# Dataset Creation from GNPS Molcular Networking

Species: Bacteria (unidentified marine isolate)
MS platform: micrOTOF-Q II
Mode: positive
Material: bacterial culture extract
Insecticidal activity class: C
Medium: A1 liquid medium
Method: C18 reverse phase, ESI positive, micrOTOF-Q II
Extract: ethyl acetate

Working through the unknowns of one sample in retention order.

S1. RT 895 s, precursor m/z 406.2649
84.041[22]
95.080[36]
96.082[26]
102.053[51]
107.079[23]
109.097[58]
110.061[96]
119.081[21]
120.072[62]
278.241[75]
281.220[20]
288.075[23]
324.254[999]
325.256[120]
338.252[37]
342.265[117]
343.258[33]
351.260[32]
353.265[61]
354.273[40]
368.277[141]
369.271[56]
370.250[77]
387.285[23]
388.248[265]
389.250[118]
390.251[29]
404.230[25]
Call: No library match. Formula: undetermined. Low-mass fragments fit 110.061 C6H8NO+, 102.053 C4H8NO2+.

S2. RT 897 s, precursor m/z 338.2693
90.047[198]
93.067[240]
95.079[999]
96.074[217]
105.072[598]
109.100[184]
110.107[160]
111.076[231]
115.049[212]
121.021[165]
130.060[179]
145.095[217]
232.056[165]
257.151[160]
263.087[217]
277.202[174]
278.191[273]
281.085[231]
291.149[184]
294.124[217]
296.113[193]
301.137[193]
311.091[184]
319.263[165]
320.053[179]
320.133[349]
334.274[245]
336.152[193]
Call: Tentative composition C20H36NO3+.

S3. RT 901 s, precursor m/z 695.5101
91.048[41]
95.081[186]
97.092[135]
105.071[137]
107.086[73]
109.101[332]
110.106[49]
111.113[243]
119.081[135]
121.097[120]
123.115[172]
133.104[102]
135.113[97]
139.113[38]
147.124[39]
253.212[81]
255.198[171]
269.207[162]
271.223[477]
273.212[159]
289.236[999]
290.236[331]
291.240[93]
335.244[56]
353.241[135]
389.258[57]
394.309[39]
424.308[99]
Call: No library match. Formula: undetermined. Low-mass fragments fit 109.101 C8H13+, 107.086 C8H11+.

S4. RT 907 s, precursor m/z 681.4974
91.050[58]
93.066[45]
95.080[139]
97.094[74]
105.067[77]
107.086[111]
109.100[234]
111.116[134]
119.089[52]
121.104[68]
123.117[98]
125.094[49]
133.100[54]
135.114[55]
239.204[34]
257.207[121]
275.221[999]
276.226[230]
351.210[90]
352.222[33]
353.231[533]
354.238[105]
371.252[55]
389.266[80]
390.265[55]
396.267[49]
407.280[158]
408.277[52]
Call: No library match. Formula: undetermined. Low-mass fragments fit 123.117 C9H15+, 111.116 C8H15+, 107.086 C8H11+.

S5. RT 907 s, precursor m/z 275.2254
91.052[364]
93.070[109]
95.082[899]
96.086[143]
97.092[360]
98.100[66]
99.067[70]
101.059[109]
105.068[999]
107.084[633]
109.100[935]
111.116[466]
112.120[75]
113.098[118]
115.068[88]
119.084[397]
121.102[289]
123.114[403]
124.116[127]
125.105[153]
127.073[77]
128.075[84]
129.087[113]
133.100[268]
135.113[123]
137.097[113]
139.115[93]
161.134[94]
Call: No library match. Formula: undetermined. Low-mass fragments fit 111.116 C8H15+.

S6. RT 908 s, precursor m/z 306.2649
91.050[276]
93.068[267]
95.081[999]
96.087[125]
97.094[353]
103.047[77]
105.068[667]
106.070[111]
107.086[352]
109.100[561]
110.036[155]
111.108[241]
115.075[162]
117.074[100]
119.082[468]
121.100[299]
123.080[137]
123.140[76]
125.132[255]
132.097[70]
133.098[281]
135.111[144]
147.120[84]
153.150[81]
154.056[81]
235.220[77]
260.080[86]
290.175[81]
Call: Tentative composition C16H36NO4+. The call may need more than this one scan. Much of the strong signal is not assigned to this ion.

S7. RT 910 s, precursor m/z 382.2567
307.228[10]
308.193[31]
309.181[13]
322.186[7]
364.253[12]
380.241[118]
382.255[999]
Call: The ion is C19H37NNaO5+. This ion alone may not settle the call.

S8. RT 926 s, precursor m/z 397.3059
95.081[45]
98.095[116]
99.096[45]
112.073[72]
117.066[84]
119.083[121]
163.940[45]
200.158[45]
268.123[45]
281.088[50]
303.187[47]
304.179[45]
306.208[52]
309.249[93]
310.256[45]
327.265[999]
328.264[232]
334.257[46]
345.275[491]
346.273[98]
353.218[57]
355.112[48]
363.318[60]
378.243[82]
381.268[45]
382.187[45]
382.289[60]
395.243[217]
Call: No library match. Ranked ion formulas (unconfirmed): C22H41N2O4+ (62% of fragment height). Low-mass fragments fit 98.095 C6H12N+.

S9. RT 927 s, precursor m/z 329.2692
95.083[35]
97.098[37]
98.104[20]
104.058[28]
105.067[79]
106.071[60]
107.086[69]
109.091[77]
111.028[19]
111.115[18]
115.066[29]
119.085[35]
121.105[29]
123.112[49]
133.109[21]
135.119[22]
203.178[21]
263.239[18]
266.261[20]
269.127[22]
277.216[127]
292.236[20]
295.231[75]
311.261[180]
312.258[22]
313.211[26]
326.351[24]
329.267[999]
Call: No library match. Formula: undetermined. Low-mass fragments fit 111.115 C8H15+, 107.086 C8H11+.

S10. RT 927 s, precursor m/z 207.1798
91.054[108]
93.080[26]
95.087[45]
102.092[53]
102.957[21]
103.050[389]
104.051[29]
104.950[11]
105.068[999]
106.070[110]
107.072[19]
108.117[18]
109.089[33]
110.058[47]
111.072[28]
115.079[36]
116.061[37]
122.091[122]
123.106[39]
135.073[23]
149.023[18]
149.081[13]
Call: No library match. Ranked ion formulas (unconfirmed): C8H23N4O2+ (58% of fragment height).

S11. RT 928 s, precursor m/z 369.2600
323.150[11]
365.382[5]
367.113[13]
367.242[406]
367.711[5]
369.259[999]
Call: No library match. Ranked ion formulas (unconfirmed): C28H33+ (64% of fragment height).

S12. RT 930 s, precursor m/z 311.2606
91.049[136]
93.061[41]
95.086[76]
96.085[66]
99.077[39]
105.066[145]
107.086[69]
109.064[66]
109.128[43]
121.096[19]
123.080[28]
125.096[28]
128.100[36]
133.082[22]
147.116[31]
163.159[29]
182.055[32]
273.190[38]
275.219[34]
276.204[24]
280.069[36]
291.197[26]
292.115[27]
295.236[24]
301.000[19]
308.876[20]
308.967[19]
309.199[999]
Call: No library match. Formula: undetermined. Low-mass fragments fit 107.086 C8H11+, 95.086 C7H11+.

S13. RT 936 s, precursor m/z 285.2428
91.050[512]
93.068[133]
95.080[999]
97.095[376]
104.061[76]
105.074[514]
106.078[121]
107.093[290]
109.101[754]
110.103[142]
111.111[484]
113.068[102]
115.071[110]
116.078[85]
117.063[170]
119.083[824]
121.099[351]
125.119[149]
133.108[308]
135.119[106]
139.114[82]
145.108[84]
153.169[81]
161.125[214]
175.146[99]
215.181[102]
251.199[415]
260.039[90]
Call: Tentative composition C17H33O3+. Much of the strong signal is not assigned to this ion.

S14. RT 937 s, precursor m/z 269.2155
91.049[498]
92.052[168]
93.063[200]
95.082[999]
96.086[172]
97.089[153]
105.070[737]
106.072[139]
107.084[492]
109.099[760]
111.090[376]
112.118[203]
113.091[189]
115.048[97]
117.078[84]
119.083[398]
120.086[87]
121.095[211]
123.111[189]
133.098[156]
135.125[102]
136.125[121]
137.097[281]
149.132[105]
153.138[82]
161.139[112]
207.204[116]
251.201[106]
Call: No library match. Formula: undetermined. Low-mass fragments fit 121.095 C4H13N2O2+.

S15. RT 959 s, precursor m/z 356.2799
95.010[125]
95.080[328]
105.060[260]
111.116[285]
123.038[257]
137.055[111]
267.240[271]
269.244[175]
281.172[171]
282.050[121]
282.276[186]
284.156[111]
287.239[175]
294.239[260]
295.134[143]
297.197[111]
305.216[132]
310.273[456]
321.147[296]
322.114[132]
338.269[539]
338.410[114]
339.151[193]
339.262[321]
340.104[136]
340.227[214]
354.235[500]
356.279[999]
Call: Tentative composition C20H38NO4+.

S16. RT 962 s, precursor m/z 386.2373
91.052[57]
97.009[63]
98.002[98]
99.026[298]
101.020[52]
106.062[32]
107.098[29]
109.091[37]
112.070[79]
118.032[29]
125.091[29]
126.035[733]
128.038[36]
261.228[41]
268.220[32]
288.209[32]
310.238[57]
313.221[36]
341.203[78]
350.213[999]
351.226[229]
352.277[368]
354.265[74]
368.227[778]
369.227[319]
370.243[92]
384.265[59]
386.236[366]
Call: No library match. Ranked ion formulas (unconfirmed): C20H36NO4S+ (64% of fragment height). Losses from the precursor: H2O to 368.227, 2 H2O to 350.213.

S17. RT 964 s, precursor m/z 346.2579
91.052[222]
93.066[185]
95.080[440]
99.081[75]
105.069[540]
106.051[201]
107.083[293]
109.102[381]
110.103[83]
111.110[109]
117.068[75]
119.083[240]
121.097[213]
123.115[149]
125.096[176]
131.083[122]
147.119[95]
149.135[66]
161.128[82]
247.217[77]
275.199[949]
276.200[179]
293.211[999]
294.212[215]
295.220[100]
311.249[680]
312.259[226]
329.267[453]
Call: Tentative composition C18H36NO5+. (p = 0.58).
Peak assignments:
- 91.052 C7H7+
- 99.081 C6H11O+
- 105.069 C8H9+
- 107.083 C8H11+
- 109.102 C8H13+
- 117.068 C9H9+
- 123.115 C9H15+
- 125.096 C8H13O+
- 275.199 C18H27O2+ (H9NO3 lost)
- 293.211 C18H29O3+ (2 H2O + NH3 lost)

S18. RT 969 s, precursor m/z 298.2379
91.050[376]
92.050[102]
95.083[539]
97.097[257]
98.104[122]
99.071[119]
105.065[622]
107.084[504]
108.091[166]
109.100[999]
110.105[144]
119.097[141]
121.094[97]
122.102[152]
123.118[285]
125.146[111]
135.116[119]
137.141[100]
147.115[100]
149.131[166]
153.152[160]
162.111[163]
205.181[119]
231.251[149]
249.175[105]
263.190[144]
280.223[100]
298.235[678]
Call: Tentative composition C17H32NO3+. (p = 0.88).
Peak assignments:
- 92.050 C6H6N+
- 95.083 C7H11+
- 107.084 C8H11+
- 109.100 C8H13+
- 123.118 C9H15+
- 135.116 C10H15+
- 147.115 C11H15+
- 149.131 C11H17+
- 162.111 C7H16NO3+
- 280.223 C17H30NO2+ (H2O lost)
- 298.235 C17H32NO3+ (precursor)

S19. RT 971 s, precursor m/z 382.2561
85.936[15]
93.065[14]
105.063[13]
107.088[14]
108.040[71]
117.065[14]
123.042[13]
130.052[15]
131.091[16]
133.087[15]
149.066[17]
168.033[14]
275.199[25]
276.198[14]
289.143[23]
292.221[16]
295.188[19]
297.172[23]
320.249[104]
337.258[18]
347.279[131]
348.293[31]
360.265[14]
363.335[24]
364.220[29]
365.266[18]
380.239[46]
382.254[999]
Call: The ion is C19H37NNaO5+. This ion alone may not settle the call.
